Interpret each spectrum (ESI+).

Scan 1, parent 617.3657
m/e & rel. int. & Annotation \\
263.1389 & 999 & C14H19N2O3+ \\
242.1498 & 861 & C11H20N3O3+ \\
70.0652 & 841 & C4H8N+ \\
86.0964 & 700 & C5H12N+ \\
131.1180 & 214 & C6H15N2O+ \\
225.1231 & 187 & C11H17N2O3+ \\
229.1549 & 76 & C11H21N2O3+ \\
214.1551 & 74 & C10H20N3O2+ \\
120.0809 & 72 & C8H10N+ \\
211.1442 & 67 & C11H19N2O2+ \\
183.1490 & 62 & C10H19N2O+ \\
376.2232 & 59 & C20H30N3O4+ \\
72.0808 & 57 & C4H10N+ \\
264.1418 & 44 &  \\
Result: Ion C31H49N6O7+, likely [M+H]+ of C31H48N6O7; structure open. Retention 4.0 min.

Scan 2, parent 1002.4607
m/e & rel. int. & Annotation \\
223.1077 & 999 &  \\
120.0809 & 948 & C8H10N+ \\
86.0964 & 931 & C5H12N+ \\
320.1243 & 789 &  \\
136.0757 & 770 & C8H10NO+ \\
291.1699 & 652 & C16H23N2O3+ \\
251.1024 & 571 &  \\
319.1656 & 529 &  \\
263.1024 & 401 &  \\
286.1395 & 341 & C12H20N3O5+ \\
143.1180 & 278 & C7H15N2O+ \\
405.1397 & 275 &  \\
387.2028 & 274 &  \\
171.1124 & 261 & C8H15N2O2+ \\
Result: Ion formula probably C46H68N9O14S+. Retention 4.1 min.

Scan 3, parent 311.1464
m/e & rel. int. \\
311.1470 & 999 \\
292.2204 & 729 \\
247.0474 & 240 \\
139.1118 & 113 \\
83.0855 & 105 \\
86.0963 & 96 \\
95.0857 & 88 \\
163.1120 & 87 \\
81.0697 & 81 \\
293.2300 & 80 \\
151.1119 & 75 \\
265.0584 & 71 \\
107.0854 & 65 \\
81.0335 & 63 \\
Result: By mass alone: 151.1119 C10H15O+, 139.1118 C9H15O+, 107.0854 C8H11+, 95.0857 C7H11+, 86.0963 C5H12N+, 83.0855 C6H11+, 81.0697 C6H9+, 81.0335 C5H5O+. Retention 4.3 min.

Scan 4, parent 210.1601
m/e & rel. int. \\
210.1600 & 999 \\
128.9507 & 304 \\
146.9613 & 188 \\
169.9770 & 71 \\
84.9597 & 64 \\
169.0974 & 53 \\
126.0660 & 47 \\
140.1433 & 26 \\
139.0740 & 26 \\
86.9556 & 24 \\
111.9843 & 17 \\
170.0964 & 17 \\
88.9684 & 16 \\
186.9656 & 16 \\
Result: By mass alone: 140.1433 C9H18N+, 126.0660 C5H8N3O+. Retention 4.3 min.

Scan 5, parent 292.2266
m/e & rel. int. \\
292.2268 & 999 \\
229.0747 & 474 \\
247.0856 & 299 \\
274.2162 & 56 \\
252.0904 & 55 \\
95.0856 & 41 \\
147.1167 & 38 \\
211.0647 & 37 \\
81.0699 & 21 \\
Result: Losses from the precursor: H2O to 274.2162. By mass alone: 147.1167 C11H15+, 95.0856 C7H11+. Retention 4.3 min.

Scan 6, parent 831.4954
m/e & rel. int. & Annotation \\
718.4106 & 999 & C33H57N7NaO9+ \\
831.4944 & 806 & C39H68N8NaO10+ precursor \\
605.3271 & 318 &  \\
518.2947 & 280 &  \\
672.4045 & 256 & C32H55N7NaO7+ \\
674.3845 & 189 & C31H53N7NaO8+ \\
787.4685 & 146 & C37H64N8NaO9+ (loss of C2H4O) \\
405.2103 & 127 &  \\
719.4141 & 103 &  \\
561.3010 & 82 &  \\
631.3777 & 79 &  \\
700.4007 & 75 & C33H55N7NaO8+ \\
462.2679 & 53 &  \\
70.0644 & 53 & C4H8N+ \\
Result: Ion formula probably C39H68N8NaO10+. Retention 3.9 min.
Chance of each structure for C39H68N8O10 [M+Na]+: CCC(C)C(N)C(=O)N1CCCC1C(=O)NCC(=O)NC(CC(C)C)C(=O)N1CCCC1C(=O)NC(CC(C)C)C(=O)NC(CO)C(=O)NC(CC(C)C)C(=O)O, p=0.20; other, p=0.80

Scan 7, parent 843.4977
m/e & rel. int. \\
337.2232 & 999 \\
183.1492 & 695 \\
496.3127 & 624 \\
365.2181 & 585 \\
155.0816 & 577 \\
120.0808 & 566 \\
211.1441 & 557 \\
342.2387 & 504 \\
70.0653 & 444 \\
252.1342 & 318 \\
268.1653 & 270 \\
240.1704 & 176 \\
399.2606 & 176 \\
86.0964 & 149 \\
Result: By mass alone: 155.0816 C7H11N2O2+, 120.0808 C8H10N+, 86.0964 C5H12N+, 70.0653 C4H8N+. Commonly read as 120.0808 (phenylalanine immonium), 70.0653 (proline immonium), though other structures fit. Retention 4.0 min.

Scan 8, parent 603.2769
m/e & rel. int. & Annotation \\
162.0914 & 999 & C10H12NO+ \\
120.0808 & 676 & C8H10N+ \\
357.1806 & 380 &  \\
321.1807 & 214 & C17H25N2O4+ \\
70.0653 & 163 & C4H8N+ \\
279.1701 & 139 & C15H23N2O3+ \\
86.0964 & 119 & C5H12N+ \\
198.0916 & 68 & C13H12NO+ \\
85.0285 & 65 & C4H5O2+ \\
210.1119 & 64 & C11H16NO3+ \\
144.0807 & 59 & C10H10N+ \\
275.1753 & 53 & C16H23N2O2+ \\
132.1018 & 50 & C6H14NO2+ \\
387.1917 & 46 &  \\
Result: Ion formula probably C27H43N2O13+. Retention 3.8 min.

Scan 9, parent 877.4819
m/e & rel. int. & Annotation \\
213.1597 & 999 & C11H21N2O2+ \\
284.1392 & 720 & C16H18N3O2+ \\
256.1454 & 447 & C15H18N3O+ \\
70.0653 & 392 & C4H8N+ \\
403.1978 & 284 &  \\
185.1649 & 278 & C10H21N2O+ \\
125.0710 & 227 & C6H9N2O+ \\
312.2280 & 220 & C16H30N3O3+ \\
306.1449 & 215 & C15H20N3O4+ \\
289.1182 & 183 & C15H17N2O4+ \\
159.0916 & 179 & C10H11N2+ \\
72.0809 & 161 & C4H10N+ \\
136.0756 & 154 & C8H10NO+ \\
385.1864 & 150 &  \\
Result: Likely Spinorphin, CC(C)CC(N)C(=O)NC(C(=O)NC(C(=O)NC(Cc1ccc(O)cc1)C(=O)N1CCCC1C(=O)NC(Cc1c[nH]c2ccccc12)C(=O)NC(C(=O)O)C(C)O)C(C)C)C(C)C or a close isomer (C45H64N8O10, [M+H]+). Class: Polypeptides. Retention 3.9 min.
Chance of each structure for C45H64N8O10 [M+H]+: Spinorphin, CC(C)CC(N)C(=O)NC(C(=O)NC(C(=O)NC(Cc1ccc(O)cc1)C(=O)N1CCCC1C(=O)NC(Cc1c[nH]c2ccccc12)C(=O)NC(C(=O)O)C(C)O)C(C)C)C(C)C, p=0.72; other, p=0.28

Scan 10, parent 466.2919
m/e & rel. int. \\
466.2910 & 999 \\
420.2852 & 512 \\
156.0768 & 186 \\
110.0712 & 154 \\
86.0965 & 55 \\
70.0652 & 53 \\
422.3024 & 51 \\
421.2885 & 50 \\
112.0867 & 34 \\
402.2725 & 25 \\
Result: Ranked ion formulas (unconfirmed): C24H40N3O6+, score 0.51. The first would be C24H39N3O6 as [M+H]+. Assuming C24H40N3O6+: fragment formulas: 422.3024 C23H40N3O4+, 420.2852 C23H38N3O4+, 156.0768 C6H10N3O2+, 112.0867 C5H10N3+, 110.0712 C5H8N3+, 86.0965 C5H12N+, 70.0652 C4H8N+. Retention 4.1 min.

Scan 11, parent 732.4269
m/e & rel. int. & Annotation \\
619.3431 & 999 &  \\
732.4253 & 930 & C34H59N7NaO9+ precursor \\
575.3166 & 454 & C26H44N6NaO7+ \\
688.3988 & 347 & C32H55N7NaO8+ (loss of C2H4O) \\
70.0653 & 291 & C4H8N+ \\
86.0964 & 260 & C5H12N+ \\
506.2585 & 228 &  \\
573.3369 & 210 & C27H46N6NaO6+ \\
72.0809 & 161 & C4H10N+ \\
155.0813 & 154 & C7H11N2O2+ \\
462.2323 & 146 &  \\
518.2962 & 145 &  \\
620.3478 & 104 &  \\
171.0765 & 100 & C7H11N2O3+ \\
Result: Ion formula probably C34H59N7NaO9+. This ion alone may not settle the call. Retention 3.8 min.

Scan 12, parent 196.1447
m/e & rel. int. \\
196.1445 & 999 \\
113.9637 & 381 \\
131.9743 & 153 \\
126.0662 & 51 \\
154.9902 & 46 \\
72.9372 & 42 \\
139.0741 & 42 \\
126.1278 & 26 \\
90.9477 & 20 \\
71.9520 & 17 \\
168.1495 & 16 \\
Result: By mass alone: 126.1278 C8H16N+, 126.0662 C5H8N3O+. Retention 3.9 min.

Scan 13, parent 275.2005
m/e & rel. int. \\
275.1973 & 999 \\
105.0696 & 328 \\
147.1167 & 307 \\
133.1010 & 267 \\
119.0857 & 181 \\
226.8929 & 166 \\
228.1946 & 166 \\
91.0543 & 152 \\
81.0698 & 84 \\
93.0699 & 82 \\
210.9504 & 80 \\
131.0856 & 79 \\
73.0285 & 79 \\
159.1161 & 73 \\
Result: By mass alone: 147.1167 C11H15+, 133.1010 C10H13+, 131.0856 C10H11+, 119.0857 C9H11+, 105.0696 C8H9+, 93.0699 C7H9+, 91.0543 C7H7+, 81.0698 C6H9+, 73.0285 C3H5O2+. Commonly read as 91.0543 (benzyl or tropylium), though other structures fit. Retention 4.4 min.

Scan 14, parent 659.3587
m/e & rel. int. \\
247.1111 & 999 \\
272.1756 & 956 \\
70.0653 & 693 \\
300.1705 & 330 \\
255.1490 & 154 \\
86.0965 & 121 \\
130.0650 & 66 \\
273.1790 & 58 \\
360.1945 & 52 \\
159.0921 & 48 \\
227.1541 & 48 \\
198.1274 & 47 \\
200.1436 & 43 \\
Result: By mass alone: 130.0650 C9H8N+, 86.0965 C5H12N+, 70.0653 C4H8N+. Commonly read as 70.0653 (proline immonium), though other structures fit. Retention 4.2 min.

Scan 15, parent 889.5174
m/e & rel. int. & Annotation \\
302.1496 & 999 & C16H20N3O3+ \\
227.1752 & 895 & C12H23N2O2+ \\
326.2434 & 619 & C17H32N3O3+ \\
70.0652 & 470 & C4H8N+ \\
199.1803 & 229 & C11H23N2O+ \\
263.1389 & 206 & C14H19N2O3+ \\
376.2228 & 200 & C20H30N3O4+ \\
277.1544 & 188 & C15H21N2O3+ \\
86.0964 & 171 & C5H12N+ \\
136.0756 & 162 & C8H10NO+ \\
72.0808 & 150 & C4H10N+ \\
390.2384 & 142 & C21H32N3O4+ \\
213.1595 & 135 & C11H21N2O2+ \\
205.0970 & 133 & C11H13N2O2+ \\
Result: Tentatively CC(C)CC(N)C(=O)NC(CC(C)C)C(=O)NC(C(=O)NC(C(=O)NC(Cc1ccc(O)cc1)C(=O)N1CCCC1C(=O)NC(Cc1c[nH]c2ccccc12)C(=O)O)C(C)C)C(C)C or a related isomer (C47H68N8O9, [M+H]+). Retention 4.3 min.
Chance of each structure for C47H68N8O9 [M+H]+: CC(C)CC(N)C(=O)NC(CC(C)C)C(=O)NC(C(=O)NC(C(=O)NC(Cc1ccc(O)cc1)C(=O)N1CCCC1C(=O)NC(Cc1c[nH]c2ccccc12)C(=O)O)C(C)C)C(C)C, p=0.61; other, p=0.39

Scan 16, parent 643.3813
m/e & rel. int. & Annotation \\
70.0653 & 999 & C4H8N+ \\
155.0816 & 652 & C7H11N2O2+ \\
183.1493 & 469 & C10H19N2O+ \\
337.2227 & 405 &  \\
86.0964 & 388 & C5H12N+ \\
211.1439 & 298 & C11H19N2O2+ \\
217.1336 & 276 & C13H17N2O+ \\
120.0809 & 256 & C8H10N+ \\
268.1654 & 207 & C13H22N3O3+ \\
365.2181 & 192 & C18H29N4O4+ \\
342.2379 & 190 & C17H32N3O4+ \\
496.3114 & 177 & C24H42N5O6+ \\
240.1709 & 164 & C12H22N3O2+ \\
127.0867 & 162 & C6H11N2O+ \\
Result: Ion C33H51N6O7+, likely [M+H]+ of C33H50N6O7; structure open. Class: Polypeptides. Retention 4.0 min.
Chance of each structure for C33H50N6O7 [M+H]+: CCC(C)C(NC(=O)C1CCCN1C(=O)C(Cc1ccccc1)NC(=O)C1CCCN1C(=O)CN)C(=O)NC(CC(C)C)C(=O)O, p=0.18; CCC(C)C(NC(=O)C(NC(=O)C1CCCN1C(=O)C(Cc1ccccc1)NC(=O)C1CCCN1C(=O)CN)C(C)CC)C(=O)O, p=0.12; other, p=0.70

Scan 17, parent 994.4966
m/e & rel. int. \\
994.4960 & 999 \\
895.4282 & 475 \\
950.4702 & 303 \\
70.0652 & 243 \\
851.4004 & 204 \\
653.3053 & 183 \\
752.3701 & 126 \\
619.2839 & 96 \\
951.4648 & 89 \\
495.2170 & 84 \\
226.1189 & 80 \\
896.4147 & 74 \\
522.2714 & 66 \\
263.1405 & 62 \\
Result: By mass alone: 70.0652 C4H8N+. Commonly read as 70.0652 (proline immonium), though other structures fit. Retention 3.8 min.

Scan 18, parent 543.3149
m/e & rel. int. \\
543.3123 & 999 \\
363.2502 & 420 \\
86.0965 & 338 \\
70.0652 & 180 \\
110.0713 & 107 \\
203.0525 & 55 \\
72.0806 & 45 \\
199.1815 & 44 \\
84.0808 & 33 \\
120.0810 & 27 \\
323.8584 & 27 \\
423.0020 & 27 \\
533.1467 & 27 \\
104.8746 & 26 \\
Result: Ranked ion formulas (unconfirmed): C27H44N4NaO6+, score 0.10. By mass alone: 120.0810 C8H10N+, 110.0713 C5H8N3+, 86.0965 C5H12N+, 84.0808 C5H10N+, 72.0806 C4H10N+, 70.0652 C4H8N+. Commonly read as 110.0713 (histidine immonium), 86.0965 (leucine or isoleucine immonium), 70.0652 (proline immonium), though other structures fit. Retention 4.1 min.

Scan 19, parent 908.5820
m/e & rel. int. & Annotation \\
496.3127 & 999 &  \\
337.2231 & 958 &  \\
365.2181 & 663 &  \\
282.1812 & 641 & C14H24N3O3+ \\
183.1491 & 567 & C10H19N2O+ \\
342.2385 & 514 & C17H32N3O4+ \\
155.0816 & 486 & C7H11N2O2+ \\
199.1441 & 475 & C10H19N2O2+ \\
211.1440 & 474 & C11H19N2O2+ \\
300.1916 & 430 & C14H26N3O4+ \\
70.0653 & 309 & C4H8N+ \\
252.1343 & 296 & C12H18N3O3+ \\
268.1654 & 279 & C13H22N3O3+ \\
171.1492 & 229 & C9H19N2O+ \\
Result: Ion formula probably C44H78N9O11+. Class: Carboxylic acids and derivatives. Retention 4.0 min.

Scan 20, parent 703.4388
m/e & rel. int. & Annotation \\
227.1753 & 999 & C12H23N2O2+ \\
326.2436 & 413 & C17H32N3O3+ \\
199.1803 & 263 & C11H23N2O+ \\
86.0964 & 240 & C5H12N+ \\
116.0706 & 239 & C5H10NO2+ \\
136.0757 & 227 & C8H10NO+ \\
72.0809 & 206 & C4H10N+ \\
263.1389 & 166 & C14H19N2O3+ \\
279.1339 & 138 & C14H19N2O4+ \\
235.1439 & 132 & C13H19N2O2+ \\
199.1442 & 113 & C10H19N2O2+ \\
376.2235 & 112 & C20H30N3O4+ \\
70.0653 & 109 & C4H8N+ \\
171.1492 & 109 & C9H19N2O+ \\
Result: Ion C36H59N6O8+, likely [M+H]+ of C36H58N6O8; structure open. Class: Carboxylic acids and derivatives. Retention 3.8 min.
Chance of each structure for C36H58N6O8 [M+H]+: CC(C)CC(N)C(=O)NC(CC(C)C)C(=O)NC(C(=O)NC(C(=O)NC(Cc1ccc(O)cc1)C(=O)N1CCCC1C(=O)O)C(C)C)C(C)C (in silico), p=0.14; other, p=0.86

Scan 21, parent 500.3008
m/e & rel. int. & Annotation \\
500.3000 & 999 & C29H42NO6+ precursor \\
70.0652 & 156 & C4H8N+ \\
86.0964 & 150 & C5H12N+ \\
84.0808 & 70 & C5H10N+ \\
72.0809 & 67 & C4H10N+ \\
255.1345 & 53 &  \\
110.0711 & 44 &  \\
497.7330 & 39 &  \\
90.8783 & 38 &  \\
437.6753 & 38 &  \\
75.9328 & 31 &  \\
Result: Tentatively Beloranib, COC1C(OC(=O)C=Cc2ccc(OCCN(C)C)cc2)CCC2(CO2)C1C1(C)OC1CC=C(C)C (C29H41NO6, [M+H]+). Retention 4.4 min.
Chance of each structure for C29H41NO6 [M+H]+: Beloranib, COC1C(OC(=O)C=Cc2ccc(OCCN(C)C)cc2)CCC2(CO2)C1C1(C)OC1CC=C(C)C, p=0.55; other, p=0.45

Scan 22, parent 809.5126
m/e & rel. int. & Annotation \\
337.2233 & 999 &  \\
183.1492 & 797 & C10H19N2O+ \\
496.3129 & 745 &  \\
365.2184 & 594 &  \\
211.1442 & 523 & C11H19N2O2+ \\
342.2384 & 517 & C17H32N3O4+ \\
155.0816 & 474 & C7H11N2O2+ \\
86.0964 & 430 & C5H12N+ \\
70.0653 & 370 & C4H8N+ \\
252.1343 & 268 & C12H18N3O3+ \\
268.1654 & 266 & C13H22N3O3+ \\
399.2609 & 197 &  \\
240.1706 & 168 & C12H22N3O2+ \\
183.1134 & 157 & C9H15N2O2+ \\
Result: Ion C39H69N8O10+, likely [M+H]+ of C39H68N8O10; structure open. Retention 3.9 min.
Chance of each structure for C39H68N8O10 [M+H]+: CCC(C)C(N)C(=O)N1CCCC1C(=O)NCC(=O)NC(CC(C)C)C(=O)N1CCCC1C(=O)NC(CC(C)C)C(=O)NC(CO)C(=O)NC(CC(C)C)C(=O)O, p=0.30; CCC(C)C(NC(=O)C(N)CO)C(=O)NC(C(=O)N1CCCC1C(=O)NCC(=O)NC(CC(C)C)C(=O)N1CCCC1C(=O)NC(CC(C)C)C(=O)O)C(C)CC, p=0.30; other, p=0.40

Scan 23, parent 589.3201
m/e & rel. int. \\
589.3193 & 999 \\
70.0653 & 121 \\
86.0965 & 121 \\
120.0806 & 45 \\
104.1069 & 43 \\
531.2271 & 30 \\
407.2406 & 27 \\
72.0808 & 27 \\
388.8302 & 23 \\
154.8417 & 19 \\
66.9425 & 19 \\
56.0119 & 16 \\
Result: By mass alone: 120.0806 C8H10N+, 104.1069 C5H14NO+, 86.0965 C5H12N+, 72.0808 C4H10N+, 70.0653 C4H8N+. Commonly read as 120.0806 (phenylalanine immonium), 104.1069 (choline), 86.0965 (leucine or isoleucine immonium), though other structures fit. Retention 4.2 min.

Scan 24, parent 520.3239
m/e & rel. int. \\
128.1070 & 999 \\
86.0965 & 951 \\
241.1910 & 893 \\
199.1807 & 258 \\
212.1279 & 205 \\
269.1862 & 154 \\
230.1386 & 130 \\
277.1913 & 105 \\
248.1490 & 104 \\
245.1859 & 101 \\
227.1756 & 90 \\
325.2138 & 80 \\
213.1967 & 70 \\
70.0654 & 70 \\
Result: By mass alone: 128.1070 C7H14NO+, 86.0965 C5H12N+, 70.0654 C4H8N+. Commonly read as 86.0965 (leucine or isoleucine immonium), though other structures fit. Retention 4.1 min.

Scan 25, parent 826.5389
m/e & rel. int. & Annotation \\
271.1399 & 999 & C11H19N4O4+ \\
384.2240 & 836 &  \\
86.0965 & 834 & C5H12N+ \\
452.2866 & 788 &  \\
199.1805 & 654 & C11H23N2O+ \\
285.1555 & 642 & C12H21N4O4+ \\
227.1754 & 625 & C12H23N2O2+ \\
339.2025 & 610 &  \\
172.0717 & 505 & C6H10N3O3+ \\
497.3083 & 480 &  \\
480.2817 & 464 &  \\
356.2292 & 460 &  \\
398.2395 & 449 &  \\
213.1598 & 429 & C11H21N2O2+ \\
Result: Ion formula probably C39H72N9O10+. This ion alone may not settle the call. Retention 3.9 min.

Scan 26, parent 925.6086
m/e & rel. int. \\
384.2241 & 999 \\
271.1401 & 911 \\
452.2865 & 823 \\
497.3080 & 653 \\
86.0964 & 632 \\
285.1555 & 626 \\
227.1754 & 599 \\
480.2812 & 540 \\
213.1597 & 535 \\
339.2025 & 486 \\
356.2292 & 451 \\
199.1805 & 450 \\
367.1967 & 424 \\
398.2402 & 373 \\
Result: By mass alone: 86.0964 C5H12N+. Commonly read as 86.0964 (leucine or isoleucine immonium), though other structures fit. Retention 4.1 min.

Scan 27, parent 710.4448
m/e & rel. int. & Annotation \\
337.2233 & 999 &  \\
183.1493 & 764 & C10H19N2O+ \\
155.0816 & 635 & C7H11N2O2+ \\
211.1442 & 576 & C11H19N2O2+ \\
365.2183 & 530 &  \\
70.0653 & 525 & C4H8N+ \\
496.3130 & 502 & C24H42N5O6+ \\
342.2386 & 490 & C17H32N3O4+ \\
252.1342 & 319 & C12H18N3O3+ \\
268.1653 & 277 & C13H22N3O3+ \\
399.2603 & 200 &  \\
187.1443 & 177 & C9H19N2O2+ \\
86.0965 & 166 & C5H12N+ \\
240.1707 & 153 & C12H22N3O2+ \\
Result: Ion formula probably C34H60N7O9+. Retention 3.8 min.

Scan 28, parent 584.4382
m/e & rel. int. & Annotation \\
227.1754 & 999 & C12H23N2O2+ \\
86.0964 & 944 & C5H12N+ \\
199.1804 & 847 & C11H23N2O+ \\
70.0652 & 138 & C4H8N+ \\
340.2598 & 128 & C18H34N3O3+ \\
245.1866 & 58 & C12H25N2O3+ \\
295.2382 & 47 & C17H31N2O2+ \\
Result: Tentatively CC(C)CC(N)C(=O)NC(CC(C)C)C(=O)NC(CC(C)C)C(=O)NC(CC(C)C)C(=O)NC(CC(C)C)C(=O)O or a related isomer (C30H57N5O6, [M+H]+). Retention 4.4 min.
Chance of each structure for C30H57N5O6 [M+H]+: CC(C)CC(N)C(=O)NC(CC(C)C)C(=O)NC(CC(C)C)C(=O)NC(CC(C)C)C(=O)NC(CC(C)C)C(=O)O, p=0.24; other, p=0.76

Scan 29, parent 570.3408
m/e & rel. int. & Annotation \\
184.0734 & 999 & C5H15NO4P+ \\
104.1070 & 809 & C5H14NO+ \\
86.0965 & 106 & C5H12N+ \\
Result: Tentatively the lipid LPC 18:1;O3 (C26H52NO10P, [M+H]+). Retention 4.0 min.

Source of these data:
Study organism: Mammalia
MS platform: Q Exactive
Preparation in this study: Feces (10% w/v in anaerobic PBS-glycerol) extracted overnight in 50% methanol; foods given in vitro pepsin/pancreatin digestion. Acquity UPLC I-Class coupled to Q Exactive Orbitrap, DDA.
Sample: method: LC-MS/MS, Q Exactive, DDA; material: in vitro digested food; extract: 50% methanol
Study: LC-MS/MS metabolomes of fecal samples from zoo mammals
Tags: Feces
